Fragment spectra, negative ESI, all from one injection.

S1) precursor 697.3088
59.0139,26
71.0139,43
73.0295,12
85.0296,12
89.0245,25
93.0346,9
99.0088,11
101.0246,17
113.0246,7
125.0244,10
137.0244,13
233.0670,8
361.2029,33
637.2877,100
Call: Ion formula probably C34H49O15-. Collision energy 27.5.
Peak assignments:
  637.2877 C32H45O13- loss of C2H4O2
  361.2029 C21H29O5-
  233.0670 C9H13O7-
  137.0244 C7H5O3-
  125.0244 C6H5O3-
  113.0246 C5H5O3-
  101.0246 C4H5O3-
  99.0088 C4H3O3-
  93.0346 C6H5O-
  89.0245 C3H5O3-
  85.0296 C4H5O2-
  73.0295 C3H5O2-
  71.0139 C3H3O2-
  59.0139 C2H3O2-

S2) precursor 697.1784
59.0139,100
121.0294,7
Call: Fragments with one fitting formula: 59.0139 C2H3O2-. Ranked ion formulas (unconfirmed): C22H37N2O23- (score 0.26, explains 100%). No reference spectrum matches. Collision energy 27.5.

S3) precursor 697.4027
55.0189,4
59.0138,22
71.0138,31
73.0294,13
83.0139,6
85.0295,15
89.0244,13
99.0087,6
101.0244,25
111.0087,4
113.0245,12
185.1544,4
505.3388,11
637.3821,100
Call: Ion formula probably C34H57N4O11-. Collision energy 27.5.
Peak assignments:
  637.3821 C32H53N4O9- loss of C2H4O2
  113.0245 C5H5O3-
  111.0087 C5H3O3-
  101.0244 C4H5O3-
  99.0087 C4H3O3-
  89.0244 C3H5O3-
  85.0295 C4H5O2-
  83.0139 C4H3O2-
  73.0294 C3H5O2-
  71.0138 C3H3O2-
  59.0138 C2H3O2-

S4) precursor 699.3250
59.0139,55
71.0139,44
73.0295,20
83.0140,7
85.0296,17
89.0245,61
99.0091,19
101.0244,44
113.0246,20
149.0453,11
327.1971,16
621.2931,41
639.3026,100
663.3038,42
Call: Ion formula probably C34H51O15-. Collision energy 27.5.
Peak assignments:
  663.3038 C34H47O13- loss of 2 H2O
  639.3026 C32H47O13- loss of C2H4O2
  621.2931 C32H45O12- loss of C2H6O3
  327.1971 C21H27O3-
  149.0453 C5H9O5-
  113.0246 C5H5O3-
  101.0244 C4H5O3-
  99.0091 C4H3O3-
  89.0245 C3H5O3-
  85.0296 C4H5O2-
  83.0140 C4H3O2-
  73.0295 C3H5O2-
  71.0139 C3H3O2-
  59.0139 C2H3O2-

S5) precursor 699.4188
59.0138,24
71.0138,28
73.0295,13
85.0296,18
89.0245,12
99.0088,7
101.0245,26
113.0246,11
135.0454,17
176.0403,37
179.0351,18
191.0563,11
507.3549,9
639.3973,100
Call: Precursor loses C2H4O2 to 639.3973. Fragments with one fitting formula: 113.0246 C5H5O3-, 101.0245 C4H5O3-, 99.0088 C4H3O3-, 89.0245 C3H5O3-, 85.0296 C4H5O2-, 73.0295 C3H5O2-, 71.0138 C3H3O2-, 59.0138 C2H3O2-. No formula scored well. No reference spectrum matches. Collision energy 27.5.

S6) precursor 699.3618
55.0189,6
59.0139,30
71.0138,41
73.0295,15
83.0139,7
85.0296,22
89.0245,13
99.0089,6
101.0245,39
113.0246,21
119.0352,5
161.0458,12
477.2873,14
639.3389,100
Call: Ion formula probably C35H55O14-. Collision energy 27.5.
Peak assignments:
  639.3389 C33H51O12- loss of C2H4O2
  477.2873 C27H41O7-
  161.0458 C6H9O5-
  119.0352 C4H7O4-
  113.0246 C5H5O3-
  101.0245 C4H5O3-
  99.0089 C4H3O3-
  89.0245 C3H5O3-
  85.0296 C4H5O2-
  83.0139 C4H3O2-
  73.0295 C3H5O2-
  71.0138 C3H3O2-
  59.0139 C2H3O2-
  55.0189 C3H3O-

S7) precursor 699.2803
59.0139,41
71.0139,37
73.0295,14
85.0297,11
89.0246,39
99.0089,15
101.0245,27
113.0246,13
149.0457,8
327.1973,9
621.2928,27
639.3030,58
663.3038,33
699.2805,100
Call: Precursor loses HCl to 663.3038. Fragments with one fitting formula: 149.0457 C5H9O5-, 113.0246 C5H5O3-, 101.0245 C4H5O3-, 99.0089 C4H3O3-, 89.0246 C3H5O3-, 85.0297 C4H5O2-, 73.0295 C3H5O2-, 71.0139 C3H3O2-, 59.0139 C2H3O2-. Possible markers: 113.0246 (hexuronic acid or hexose fragment), 89.0246 (lactate). No formula scored well. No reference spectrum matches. Collision energy 27.5.

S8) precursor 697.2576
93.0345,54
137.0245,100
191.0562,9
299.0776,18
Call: Fragments with one fitting formula: 93.0345 C6H5O-. Possible markers: 93.0345 (phenolate). Ranked ion formulas (unconfirmed): C29H45O19- (score 0.47, explains 100%). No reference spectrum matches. Collision energy 27.5.

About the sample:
Species named by the depositors: Crataegus pinnatifida
Mass spectrometer: Q Exactive
Title: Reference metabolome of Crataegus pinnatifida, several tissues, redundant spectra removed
